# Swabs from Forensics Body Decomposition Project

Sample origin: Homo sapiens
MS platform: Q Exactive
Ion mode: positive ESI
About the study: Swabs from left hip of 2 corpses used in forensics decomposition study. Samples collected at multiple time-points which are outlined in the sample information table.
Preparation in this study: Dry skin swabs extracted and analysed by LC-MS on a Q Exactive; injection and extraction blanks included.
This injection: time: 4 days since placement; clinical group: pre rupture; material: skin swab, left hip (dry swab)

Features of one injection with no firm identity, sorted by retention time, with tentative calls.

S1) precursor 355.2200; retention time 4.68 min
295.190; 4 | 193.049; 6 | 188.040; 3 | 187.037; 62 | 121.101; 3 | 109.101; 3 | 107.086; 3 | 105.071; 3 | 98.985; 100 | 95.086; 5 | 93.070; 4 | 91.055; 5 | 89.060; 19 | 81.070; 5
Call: Low-mass fragments fit 91.055 C7H7+, 89.060 C4H9O2+, 81.070 C6H9+.

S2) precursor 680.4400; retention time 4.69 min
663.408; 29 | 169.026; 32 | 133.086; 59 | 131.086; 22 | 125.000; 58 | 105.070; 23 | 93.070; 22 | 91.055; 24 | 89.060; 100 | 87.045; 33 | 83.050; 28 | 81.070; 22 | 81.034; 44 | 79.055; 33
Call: Low-mass fragments fit 131.086 C10H11+, 105.070 C8H9+, 93.070 C7H9+, 91.055 C7H7+, 89.060 C4H9O2+, 87.045 C4H7O2+, 83.050 C5H7O+, 81.070 C6H9+, 81.034 C5H5O+, 79.055 C6H7+.

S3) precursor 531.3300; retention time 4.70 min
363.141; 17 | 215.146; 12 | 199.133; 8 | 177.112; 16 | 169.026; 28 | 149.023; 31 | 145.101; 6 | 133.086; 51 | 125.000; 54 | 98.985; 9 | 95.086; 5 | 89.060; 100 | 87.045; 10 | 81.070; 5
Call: Low-mass fragments fit 145.101 C11H13+, 95.086 C7H11+, 89.060 C4H9O2+, 87.045 C4H7O2+, 81.070 C6H9+. Candidate ion formulas, none certain: C24H52O10P+ (score 0.25, explains 87%); C29H48NaO7+ (score 0.15, explains 90%).

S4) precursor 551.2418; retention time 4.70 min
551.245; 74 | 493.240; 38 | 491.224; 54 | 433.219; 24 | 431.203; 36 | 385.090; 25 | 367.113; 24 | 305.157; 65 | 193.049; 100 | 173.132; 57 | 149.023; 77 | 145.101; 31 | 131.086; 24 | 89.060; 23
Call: Low-mass fragments fit 173.132 C13H17+, 145.101 C11H13+, 131.086 C10H11+, 89.060 C4H9O2+.

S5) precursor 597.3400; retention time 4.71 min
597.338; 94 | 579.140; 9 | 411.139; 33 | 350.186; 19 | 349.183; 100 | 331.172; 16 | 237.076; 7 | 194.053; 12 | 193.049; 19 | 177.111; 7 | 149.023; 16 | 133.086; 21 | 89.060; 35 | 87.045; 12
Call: Low-mass fragments fit 89.060 C4H9O2+, 87.045 C4H7O2+.

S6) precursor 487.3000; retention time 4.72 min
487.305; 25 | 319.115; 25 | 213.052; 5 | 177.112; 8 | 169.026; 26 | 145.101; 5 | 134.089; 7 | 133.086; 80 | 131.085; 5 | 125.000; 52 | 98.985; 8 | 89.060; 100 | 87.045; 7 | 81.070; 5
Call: Low-mass fragments fit 89.060 C4H9O2+, 87.045 C4H7O2+.

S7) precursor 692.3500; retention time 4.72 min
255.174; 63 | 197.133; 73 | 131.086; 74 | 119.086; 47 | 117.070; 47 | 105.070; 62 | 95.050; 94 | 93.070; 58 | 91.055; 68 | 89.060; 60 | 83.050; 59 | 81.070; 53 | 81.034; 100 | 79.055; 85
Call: Ion formula probably C32H54NO15+. Estimated probability 0.52.
Peak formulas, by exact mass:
  m/z 255.174 C18H23O+
  m/z 197.133 C15H17+
  m/z 131.086 C10H11+
  m/z 119.086 C9H11+
  m/z 117.070 C9H9+
  m/z 105.070 C8H9+
  m/z 95.050 C6H7O+
  m/z 93.070 C7H9+
  m/z 91.055 C7H7+
  m/z 89.060 C4H9O2+
  m/z 83.050 C5H7O+
  m/z 81.070 C6H9+
  m/z 81.034 C5H5O+
  m/z 79.055 C6H7+

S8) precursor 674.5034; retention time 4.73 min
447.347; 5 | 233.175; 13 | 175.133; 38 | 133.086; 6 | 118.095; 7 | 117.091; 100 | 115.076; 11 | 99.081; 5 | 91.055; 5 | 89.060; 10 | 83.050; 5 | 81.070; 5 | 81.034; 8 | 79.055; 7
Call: Tentatively PPG (11), CC(O)COC(C)COC(C)COC(C)COC(C)COC(C)COC(C)COC(C)COC(C)COC(C)COC(C)CO (C33H68O12, [M+NH4]+). Estimated probability 0.68.
Peak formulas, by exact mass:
  m/z 233.175 C12H25O4+
  m/z 175.133 C9H19O3+
  m/z 117.091 C6H13O2+
  m/z 115.076 C6H11O2+
  m/z 99.081 C6H11O+
  m/z 91.055 C7H7+
  m/z 89.060 C4H9O2+
  m/z 83.050 C5H7O+
  m/z 81.070 C6H9+
  m/z 81.034 C5H5O+
  m/z 79.055 C6H7+
Ranked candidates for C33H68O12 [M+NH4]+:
  PPG (11), CC(O)COC(C)COC(C)COC(C)COC(C)COC(C)COC(C)COC(C)COC(C)COC(C)COC(C)CO 68%
  not listed 32%

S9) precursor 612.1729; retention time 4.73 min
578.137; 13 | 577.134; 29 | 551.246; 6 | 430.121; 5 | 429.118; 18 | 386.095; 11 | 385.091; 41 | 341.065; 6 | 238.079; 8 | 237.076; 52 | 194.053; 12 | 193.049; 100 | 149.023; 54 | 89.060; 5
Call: Tentatively O=C(O)c1ccc(C(=O)OCCOC(=O)c2ccc(C(=O)OCCOC(=O)c3ccc(C(=O)OCCO)cc3)cc2)cc1 or a related isomer (C30H26O13, [M+NH4]+). Likely class: Carboxylic acids and derivatives. Estimated probability 0.50.
Peak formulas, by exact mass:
  m/z 577.134 C30H25O12+ loss of H2O + NH3
  m/z 429.118 C22H21O9+
  m/z 385.091 C20H17O8+
  m/z 341.065 C18H13O7+
  m/z 237.076 C12H13O5+
  m/z 193.049 C10H9O4+
  m/z 149.023 C8H5O3+
  m/z 89.060 C4H9O2+
Ranked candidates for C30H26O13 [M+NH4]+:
  O=C(O)c1ccc(C(=O)OCCOC(=O)c2ccc(C(=O)OCCOC(=O)c3ccc(C(=O)OCCO)cc3)cc2)cc1 26%
  not listed 74%

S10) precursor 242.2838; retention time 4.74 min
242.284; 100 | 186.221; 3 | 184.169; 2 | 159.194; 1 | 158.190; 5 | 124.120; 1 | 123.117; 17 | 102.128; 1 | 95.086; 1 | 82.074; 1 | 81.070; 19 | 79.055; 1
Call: Composition C16H36N+; not identified further.

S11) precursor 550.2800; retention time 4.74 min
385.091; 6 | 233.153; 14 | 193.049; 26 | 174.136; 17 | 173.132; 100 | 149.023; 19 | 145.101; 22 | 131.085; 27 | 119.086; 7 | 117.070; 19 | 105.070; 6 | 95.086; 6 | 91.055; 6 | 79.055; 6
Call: Low-mass fragments fit 173.132 C13H17+, 145.101 C11H13+, 131.085 C10H11+, 119.086 C9H11+, 117.070 C9H9+, 105.070 C8H9+, 95.086 C7H11+, 91.055 C7H7+, 79.055 C6H7+.

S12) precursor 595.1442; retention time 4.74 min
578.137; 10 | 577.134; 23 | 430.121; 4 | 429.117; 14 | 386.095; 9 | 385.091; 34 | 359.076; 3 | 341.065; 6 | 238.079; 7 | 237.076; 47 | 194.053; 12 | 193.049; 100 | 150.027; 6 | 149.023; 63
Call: Tentatively O=C(O)c1ccc(C(=O)OCCOC(=O)c2ccc(C(=O)OCCOC(=O)c3ccc(C(=O)OCCO)cc3)cc2)cc1 (C30H26O13, [M+H]+). Estimated probability 0.61.
Peak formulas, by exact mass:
  m/z 577.134 C30H25O12+ loss of H2O
  m/z 429.117 C22H21O9+
  m/z 385.091 C20H17O8+
  m/z 341.065 C18H13O7+
  m/z 237.076 C12H13O5+
  m/z 193.049 C10H9O4+
  m/z 149.023 C8H5O3+
Ranked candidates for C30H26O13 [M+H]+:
  O=C(O)c1ccc(C(=O)OCCOC(=O)c2ccc(C(=O)OCCOC(=O)c3ccc(C(=O)OCCO)cc3)cc2)cc1 61%
  not listed 39%

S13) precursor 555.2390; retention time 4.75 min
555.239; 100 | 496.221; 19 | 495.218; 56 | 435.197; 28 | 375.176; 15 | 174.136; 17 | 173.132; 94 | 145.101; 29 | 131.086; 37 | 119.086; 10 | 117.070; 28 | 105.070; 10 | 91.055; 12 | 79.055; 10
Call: Mass differences fit C2H4O2 to 495.218, C6H12O6 to 375.176. Low-mass fragments fit 173.132 C13H17+, 145.101 C11H13+, 131.086 C10H11+, 119.086 C9H11+, 117.070 C9H9+, 105.070 C8H9+, 91.055 C7H7+, 79.055 C6H7+.

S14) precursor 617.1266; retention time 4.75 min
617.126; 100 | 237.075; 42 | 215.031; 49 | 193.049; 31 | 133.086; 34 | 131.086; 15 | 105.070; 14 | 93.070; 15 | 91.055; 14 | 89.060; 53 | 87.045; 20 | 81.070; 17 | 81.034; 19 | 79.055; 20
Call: Tentatively O=C(O)c1ccc(C(=O)OCCOC(=O)c2ccc(C(=O)OCCOC(=O)c3ccc(C(=O)OCCO)cc3)cc2)cc1 (C30H26O13, [M+Na]+). Another ion of the same compound would help confirm this. Estimated probability 0.55.
Peak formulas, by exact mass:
  m/z 617.126 C30H26NaO13+ precursor
  m/z 237.075 C12H13O5+
  m/z 215.031 C10H8NaO4+
  m/z 193.049 C10H9O4+
  m/z 131.086 C10H11+
  m/z 105.070 C8H9+
  m/z 93.070 C7H9+
  m/z 91.055 C7H7+
  m/z 89.060 C4H9O2+
  m/z 87.045 C4H7O2+
  m/z 81.070 C6H9+
  m/z 81.034 C5H5O+
  m/z 79.055 C6H7+

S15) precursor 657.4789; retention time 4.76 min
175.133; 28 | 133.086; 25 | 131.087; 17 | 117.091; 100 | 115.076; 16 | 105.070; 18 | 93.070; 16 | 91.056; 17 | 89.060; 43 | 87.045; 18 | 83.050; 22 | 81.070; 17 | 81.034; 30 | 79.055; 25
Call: Likely PPG (11), CC(O)COC(C)COC(C)COC(C)COC(C)COC(C)COC(C)COC(C)COC(C)COC(C)COC(C)CO (C33H68O12, [M+H]+). Estimated probability 0.77.
Peak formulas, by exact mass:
  m/z 175.133 C9H19O3+
  m/z 117.091 C6H13O2+
  m/z 115.076 C6H11O2+
  m/z 105.070 C8H9+
  m/z 93.070 C7H9+
  m/z 89.060 C4H9O2+
  m/z 87.045 C4H7O2+
  m/z 83.050 C5H7O+
  m/z 81.070 C6H9+
  m/z 81.034 C5H5O+
  m/z 79.055 C6H7+
Ranked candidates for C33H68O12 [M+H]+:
  PPG (11), CC(O)COC(C)COC(C)COC(C)COC(C)COC(C)COC(C)COC(C)COC(C)COC(C)COC(C)CO 77%
  not listed 23%

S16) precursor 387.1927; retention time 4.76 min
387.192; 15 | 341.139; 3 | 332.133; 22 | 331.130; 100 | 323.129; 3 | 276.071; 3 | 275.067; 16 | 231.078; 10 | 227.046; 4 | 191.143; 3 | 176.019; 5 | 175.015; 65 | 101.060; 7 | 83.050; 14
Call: Ion formula probably C21H27N2O5+. Estimated probability 0.75.
Peak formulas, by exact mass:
  m/z 387.192 C21H27N2O5+ precursor
  m/z 331.130 C17H19N2O5+ loss of C4H8
  m/z 275.067 C13H11N2O5+
  m/z 231.078 C12H11N2O3+
  m/z 227.046 C12H7N2O3+
  m/z 101.060 C5H9O2+
  m/z 83.050 C5H7O+

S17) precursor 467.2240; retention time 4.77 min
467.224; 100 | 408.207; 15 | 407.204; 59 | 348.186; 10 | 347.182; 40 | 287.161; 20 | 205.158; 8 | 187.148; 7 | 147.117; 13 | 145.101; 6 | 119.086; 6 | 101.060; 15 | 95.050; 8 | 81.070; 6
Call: Likely formula C22H36O9 ([M+Na]+, ion C22H36NaO9+). Estimated probability 0.82.
Peak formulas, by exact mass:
  m/z 467.224 C22H36NaO9+ precursor
  m/z 407.204 C20H32NaO7+ loss of C2H4O2
  m/z 347.182 C18H28NaO5+
  m/z 287.161 C16H24NaO3+
  m/z 205.158 C14H21O+
  m/z 187.148 C14H19+
  m/z 147.117 C11H15+
  m/z 145.101 C11H13+
  m/z 119.086 C9H11+
  m/z 101.060 C5H9O2+
  m/z 95.050 C6H7O+
  m/z 81.070 C6H9+

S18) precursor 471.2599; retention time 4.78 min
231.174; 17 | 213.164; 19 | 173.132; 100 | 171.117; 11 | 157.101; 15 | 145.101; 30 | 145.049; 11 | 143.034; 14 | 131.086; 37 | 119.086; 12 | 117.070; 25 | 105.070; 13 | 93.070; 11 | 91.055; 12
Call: Ion formula probably C24H39O9+. Estimated probability 0.62.
Peak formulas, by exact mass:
  m/z 231.174 C16H23O+
  m/z 213.164 C16H21+
  m/z 173.132 C13H17+
  m/z 171.117 C13H15+
  m/z 157.101 C12H13+
  m/z 145.101 C11H13+
  m/z 145.049 C6H9O4+
  m/z 143.034 C6H7O4+
  m/z 131.086 C10H11+
  m/z 119.086 C9H11+
  m/z 117.070 C9H9+
  m/z 105.070 C8H9+
  m/z 93.070 C7H9+
  m/z 91.055 C7H7+

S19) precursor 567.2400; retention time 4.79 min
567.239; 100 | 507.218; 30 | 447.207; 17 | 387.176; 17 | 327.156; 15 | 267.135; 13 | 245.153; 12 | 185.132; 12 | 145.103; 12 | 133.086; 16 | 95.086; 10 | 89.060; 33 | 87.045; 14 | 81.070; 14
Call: Likely formula C26H40O12 ([M+Na]+, ion C26H40NaO12+). Another ion of the same compound would help confirm this. Estimated probability 0.85.
Peak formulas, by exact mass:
  m/z 567.239 C26H40NaO12+ precursor
  m/z 327.156 C18H24NaO4+
  m/z 267.135 C16H20NaO2+
  m/z 245.153 C16H21O2+
  m/z 185.132 C14H17+
  m/z 95.086 C7H11+
  m/z 89.060 C4H9O2+
  m/z 87.045 C4H7O2+
  m/z 81.070 C6H9+

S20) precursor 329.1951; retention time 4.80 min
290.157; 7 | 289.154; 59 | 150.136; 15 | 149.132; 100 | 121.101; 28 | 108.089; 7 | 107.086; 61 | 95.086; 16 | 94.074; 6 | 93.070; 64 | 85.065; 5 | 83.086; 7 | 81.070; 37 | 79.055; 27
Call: Likely formula C17H28O6 ([M+H]+, ion C17H29O6+). Estimated probability 0.86.
Peak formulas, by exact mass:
  m/z 149.132 C11H17+
  m/z 121.101 C9H13+
  m/z 107.086 C8H11+
  m/z 95.086 C7H11+
  m/z 93.070 C7H9+
  m/z 85.065 C5H9O+
  m/z 83.086 C6H11+
  m/z 81.070 C6H9+
  m/z 79.055 C6H7+

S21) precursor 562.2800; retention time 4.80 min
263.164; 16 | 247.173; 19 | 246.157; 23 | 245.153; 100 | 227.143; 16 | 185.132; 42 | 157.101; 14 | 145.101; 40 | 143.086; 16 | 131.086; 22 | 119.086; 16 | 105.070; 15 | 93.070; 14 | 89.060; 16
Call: Candidate ion formulas, none certain: C33H40NO7+ (score 0.64, explains 90%). If C33H40NO7+: fragment formulas: 263.164 C16H23O3+, 245.153 C16H21O2+, 227.143 C16H19O+, 185.132 C14H17+, 157.101 C12H13+, 145.101 C11H13+, 143.086 C11H11+, 131.086 C10H11+, 119.086 C9H11+, 105.070 C8H9+, 93.070 C7H9+.

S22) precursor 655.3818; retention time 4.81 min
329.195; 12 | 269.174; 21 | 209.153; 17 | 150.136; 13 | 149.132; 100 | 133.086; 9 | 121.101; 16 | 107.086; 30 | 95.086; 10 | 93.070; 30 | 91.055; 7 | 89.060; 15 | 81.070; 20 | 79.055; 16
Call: Low-mass fragments fit 149.132 C11H17+, 121.101 C9H13+, 107.086 C8H11+, 95.086 C7H11+, 93.070 C7H9+, 91.055 C7H7+, 89.060 C4H9O2+, 81.070 C6H9+, 79.055 C6H7+. Candidate ion formulas, none certain: C38H55O9+ (score 0.13, explains 95%); C36H56NaO9+ (score 0.09, explains 95%).

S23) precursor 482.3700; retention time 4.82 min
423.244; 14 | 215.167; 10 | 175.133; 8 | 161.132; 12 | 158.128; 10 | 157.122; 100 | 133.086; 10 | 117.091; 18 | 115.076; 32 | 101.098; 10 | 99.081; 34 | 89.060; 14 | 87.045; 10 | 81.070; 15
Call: Likely formula C24H48O8 ([M+NH4]+, ion C24H52NO8+). Estimated probability 0.90.
Peak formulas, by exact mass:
  m/z 175.133 C9H19O3+
  m/z 161.132 C12H17+
  m/z 157.122 C9H17O2+
  m/z 117.091 C6H13O2+
  m/z 115.076 C6H11O2+
  m/z 99.081 C6H11O+
  m/z 89.060 C4H9O2+
  m/z 87.045 C4H7O2+
  m/z 81.070 C6H9+

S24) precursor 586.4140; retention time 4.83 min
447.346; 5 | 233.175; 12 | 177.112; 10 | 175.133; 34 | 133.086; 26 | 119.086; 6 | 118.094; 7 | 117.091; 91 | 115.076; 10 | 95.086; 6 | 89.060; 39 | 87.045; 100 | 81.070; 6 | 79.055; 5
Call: Ion formula probably C28H60NO11+. Estimated probability 0.59.
Peak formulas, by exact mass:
  m/z 233.175 C12H25O4+
  m/z 175.133 C9H19O3+
  m/z 119.086 C9H11+
  m/z 117.091 C6H13O2+
  m/z 115.076 C6H11O2+
  m/z 95.086 C7H11+
  m/z 89.060 C4H9O2+
  m/z 87.045 C4H7O2+
  m/z 81.070 C6H9+
  m/z 79.055 C6H7+

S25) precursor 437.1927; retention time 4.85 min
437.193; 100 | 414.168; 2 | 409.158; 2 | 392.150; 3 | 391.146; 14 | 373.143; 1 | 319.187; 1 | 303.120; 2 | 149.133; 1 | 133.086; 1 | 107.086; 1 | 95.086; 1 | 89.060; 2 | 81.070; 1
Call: Ion formula probably C24H30NaO6+. A better scan would help confirm this.

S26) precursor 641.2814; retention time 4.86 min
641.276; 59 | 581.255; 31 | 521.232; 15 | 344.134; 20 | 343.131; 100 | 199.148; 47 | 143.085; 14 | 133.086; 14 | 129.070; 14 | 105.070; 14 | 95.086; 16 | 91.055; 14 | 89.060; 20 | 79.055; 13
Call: Low-mass fragments fit 143.085 C11H11+, 129.070 C10H9+, 105.070 C8H9+, 95.086 C7H11+, 91.055 C7H7+, 89.060 C4H9O2+, 79.055 C6H7+.

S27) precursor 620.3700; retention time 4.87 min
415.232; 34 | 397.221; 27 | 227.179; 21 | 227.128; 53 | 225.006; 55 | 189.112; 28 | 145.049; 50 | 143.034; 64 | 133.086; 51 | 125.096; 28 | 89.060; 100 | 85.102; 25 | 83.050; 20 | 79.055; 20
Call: Low-mass fragments fit 89.060 C4H9O2+, 85.102 C6H13+, 83.050 C5H7O+, 79.055 C6H7+.

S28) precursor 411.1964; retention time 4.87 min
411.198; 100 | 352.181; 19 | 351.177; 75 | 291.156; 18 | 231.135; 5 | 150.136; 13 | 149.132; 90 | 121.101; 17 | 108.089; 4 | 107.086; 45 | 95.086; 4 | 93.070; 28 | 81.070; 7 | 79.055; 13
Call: Likely formula C19H32O8 ([M+Na]+, ion C19H32NaO8+). Estimated probability 0.79.
Peak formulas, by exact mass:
  m/z 411.198 C19H32NaO8+ precursor
  m/z 351.177 C17H28NaO6+ loss of C2H4O2
  m/z 291.156 C15H24NaO4+
  m/z 231.135 C13H20NaO2+
  m/z 149.132 C11H17+
  m/z 121.101 C9H13+
  m/z 107.086 C8H11+
  m/z 95.086 C7H11+
  m/z 93.070 C7H9+
  m/z 81.070 C6H9+
  m/z 79.055 C6H7+

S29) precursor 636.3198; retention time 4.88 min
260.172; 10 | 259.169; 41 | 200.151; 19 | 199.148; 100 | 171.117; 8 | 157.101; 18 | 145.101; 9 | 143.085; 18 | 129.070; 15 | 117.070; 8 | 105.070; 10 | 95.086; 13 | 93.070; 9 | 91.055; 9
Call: Low-mass fragments fit 171.117 C13H15+, 157.101 C12H13+, 145.101 C11H13+, 143.085 C11H11+, 129.070 C10H9+, 117.070 C9H9+, 105.070 C8H9+, 95.086 C7H11+, 93.070 C7H9+, 91.055 C7H7+.
